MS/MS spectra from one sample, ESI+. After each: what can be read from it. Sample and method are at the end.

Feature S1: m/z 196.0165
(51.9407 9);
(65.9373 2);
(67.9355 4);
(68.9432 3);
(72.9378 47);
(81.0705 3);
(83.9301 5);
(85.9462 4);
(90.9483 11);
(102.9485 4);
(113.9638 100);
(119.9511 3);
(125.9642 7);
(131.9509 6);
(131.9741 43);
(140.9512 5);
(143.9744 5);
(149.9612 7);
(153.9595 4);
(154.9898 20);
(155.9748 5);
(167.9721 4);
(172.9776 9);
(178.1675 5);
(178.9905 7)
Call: Likely inorganic or metal-containing ion. Eluted at 717 s.

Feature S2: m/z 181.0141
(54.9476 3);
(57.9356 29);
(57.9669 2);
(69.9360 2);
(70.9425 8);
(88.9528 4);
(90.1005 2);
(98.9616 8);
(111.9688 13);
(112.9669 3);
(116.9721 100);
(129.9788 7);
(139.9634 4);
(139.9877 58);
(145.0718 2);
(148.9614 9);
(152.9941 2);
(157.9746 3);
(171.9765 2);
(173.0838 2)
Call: Likely inorganic or metal-containing ion. Eluted at 718 s.

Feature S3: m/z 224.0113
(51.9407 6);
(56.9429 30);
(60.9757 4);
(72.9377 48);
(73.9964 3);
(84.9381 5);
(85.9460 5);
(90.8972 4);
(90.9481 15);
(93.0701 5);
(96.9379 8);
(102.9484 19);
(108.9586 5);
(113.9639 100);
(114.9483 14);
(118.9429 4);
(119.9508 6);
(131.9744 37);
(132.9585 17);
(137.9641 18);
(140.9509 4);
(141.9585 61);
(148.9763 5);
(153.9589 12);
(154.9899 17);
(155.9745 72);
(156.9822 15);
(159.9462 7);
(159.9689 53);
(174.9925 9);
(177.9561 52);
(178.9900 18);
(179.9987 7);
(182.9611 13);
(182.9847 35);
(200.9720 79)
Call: Likely inorganic or metal-containing ion. Eluted at 718 s.

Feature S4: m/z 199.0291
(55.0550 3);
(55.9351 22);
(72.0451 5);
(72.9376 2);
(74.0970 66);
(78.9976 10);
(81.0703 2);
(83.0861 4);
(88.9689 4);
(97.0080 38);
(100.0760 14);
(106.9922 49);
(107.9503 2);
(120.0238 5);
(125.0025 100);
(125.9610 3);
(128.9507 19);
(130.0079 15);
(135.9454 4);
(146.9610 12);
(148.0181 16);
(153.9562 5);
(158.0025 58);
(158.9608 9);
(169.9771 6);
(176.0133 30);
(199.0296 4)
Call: Formula: undetermined. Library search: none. Eluted at 720 s.

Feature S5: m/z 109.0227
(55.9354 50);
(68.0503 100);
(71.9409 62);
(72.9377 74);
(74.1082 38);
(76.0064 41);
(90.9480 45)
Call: Likely inorganic or metal-containing ion. Eluted at 722 s.

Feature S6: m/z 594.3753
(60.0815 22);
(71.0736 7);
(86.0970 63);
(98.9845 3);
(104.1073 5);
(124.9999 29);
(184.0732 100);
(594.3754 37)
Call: Main product ions: 184.0732 C5H15NO4P+, 124.9999 C2H6O4P+, 86.0970 C5H12N+, 60.0815 C3H10N+. Likely the lipid PC 21:1;O (C29H57NO9P, [M]+). Eluted at 725 s.

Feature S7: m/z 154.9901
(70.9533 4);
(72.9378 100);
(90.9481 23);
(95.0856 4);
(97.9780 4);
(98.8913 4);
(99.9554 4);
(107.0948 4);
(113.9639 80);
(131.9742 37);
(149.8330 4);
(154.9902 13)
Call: Likely inorganic or metal-containing ion. Eluted at 725 s.

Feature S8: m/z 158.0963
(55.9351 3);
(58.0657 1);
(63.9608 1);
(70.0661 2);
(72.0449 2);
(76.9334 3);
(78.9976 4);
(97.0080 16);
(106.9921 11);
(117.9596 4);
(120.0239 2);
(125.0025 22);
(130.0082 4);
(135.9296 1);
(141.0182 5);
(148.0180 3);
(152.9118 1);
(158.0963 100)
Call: Small ions: 58.0657 C3H8N+. Formula: undetermined. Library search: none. Eluted at 727 s.

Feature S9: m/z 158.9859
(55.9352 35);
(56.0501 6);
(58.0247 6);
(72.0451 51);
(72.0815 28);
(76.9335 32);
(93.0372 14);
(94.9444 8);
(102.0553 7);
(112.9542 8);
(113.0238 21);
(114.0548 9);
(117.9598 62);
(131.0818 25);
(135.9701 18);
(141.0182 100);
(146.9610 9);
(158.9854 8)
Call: Formula: undetermined. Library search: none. Eluted at 728 s.

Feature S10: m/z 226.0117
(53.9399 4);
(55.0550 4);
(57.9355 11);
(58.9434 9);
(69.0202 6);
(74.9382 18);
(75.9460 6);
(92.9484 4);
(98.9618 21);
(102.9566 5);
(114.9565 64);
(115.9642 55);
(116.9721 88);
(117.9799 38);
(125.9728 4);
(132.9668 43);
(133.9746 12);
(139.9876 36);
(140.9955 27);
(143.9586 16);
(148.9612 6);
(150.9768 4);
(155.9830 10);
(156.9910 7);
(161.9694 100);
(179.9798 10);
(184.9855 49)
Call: Likely inorganic or metal-containing ion. Eluted at 731 s.

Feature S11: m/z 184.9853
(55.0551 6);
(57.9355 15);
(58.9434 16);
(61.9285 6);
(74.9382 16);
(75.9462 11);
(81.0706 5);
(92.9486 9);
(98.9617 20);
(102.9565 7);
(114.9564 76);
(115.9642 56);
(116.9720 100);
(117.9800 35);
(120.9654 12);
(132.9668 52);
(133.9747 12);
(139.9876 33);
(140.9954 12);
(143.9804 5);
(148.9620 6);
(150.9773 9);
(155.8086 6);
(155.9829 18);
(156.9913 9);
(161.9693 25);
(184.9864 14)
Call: Likely inorganic or metal-containing ion. Eluted at 731 s.

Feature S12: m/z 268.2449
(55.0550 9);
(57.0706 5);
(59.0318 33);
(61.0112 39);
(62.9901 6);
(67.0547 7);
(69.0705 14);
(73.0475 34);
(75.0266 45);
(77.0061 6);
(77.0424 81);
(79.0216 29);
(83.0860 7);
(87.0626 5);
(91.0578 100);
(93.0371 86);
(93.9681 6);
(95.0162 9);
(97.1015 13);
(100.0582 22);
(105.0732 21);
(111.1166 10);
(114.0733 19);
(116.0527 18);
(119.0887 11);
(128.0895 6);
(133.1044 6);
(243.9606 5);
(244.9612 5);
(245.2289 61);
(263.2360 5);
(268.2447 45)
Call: Small ions: 67.0547 C5H7+, 57.0706 C4H9+, 55.0550 C4H7+. Formula: undetermined. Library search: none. Eluted at 735 s.

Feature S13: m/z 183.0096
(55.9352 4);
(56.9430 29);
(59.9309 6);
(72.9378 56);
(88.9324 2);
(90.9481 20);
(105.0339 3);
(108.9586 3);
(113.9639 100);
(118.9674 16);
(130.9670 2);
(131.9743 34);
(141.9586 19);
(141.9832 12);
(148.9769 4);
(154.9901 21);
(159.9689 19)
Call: Likely inorganic or metal-containing ion. Eluted at 740 s.

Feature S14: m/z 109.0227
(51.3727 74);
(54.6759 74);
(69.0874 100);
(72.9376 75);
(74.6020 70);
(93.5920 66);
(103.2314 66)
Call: Likely inorganic or metal-containing ion. This scan alone may not settle the call. Eluted at 741 s.

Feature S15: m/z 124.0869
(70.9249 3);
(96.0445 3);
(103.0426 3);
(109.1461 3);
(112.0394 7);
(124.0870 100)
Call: Tentative composition C6H10N3+. Eluted at 741 s.

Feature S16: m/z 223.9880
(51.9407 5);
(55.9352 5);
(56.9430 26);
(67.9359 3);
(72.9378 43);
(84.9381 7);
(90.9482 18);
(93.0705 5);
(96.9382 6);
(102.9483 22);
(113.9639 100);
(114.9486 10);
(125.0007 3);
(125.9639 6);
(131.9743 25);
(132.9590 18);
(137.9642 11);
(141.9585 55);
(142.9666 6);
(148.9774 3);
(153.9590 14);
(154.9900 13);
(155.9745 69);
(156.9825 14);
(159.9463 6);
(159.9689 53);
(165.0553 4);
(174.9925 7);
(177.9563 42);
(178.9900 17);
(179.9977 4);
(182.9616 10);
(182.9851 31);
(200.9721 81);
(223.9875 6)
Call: Likely inorganic or metal-containing ion. Eluted at 741 s.

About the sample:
Source: Mus musculus domesticus
Instrument: Q Exactive
Study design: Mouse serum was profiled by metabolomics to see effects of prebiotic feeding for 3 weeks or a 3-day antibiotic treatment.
Sample metadata: material: serum
Data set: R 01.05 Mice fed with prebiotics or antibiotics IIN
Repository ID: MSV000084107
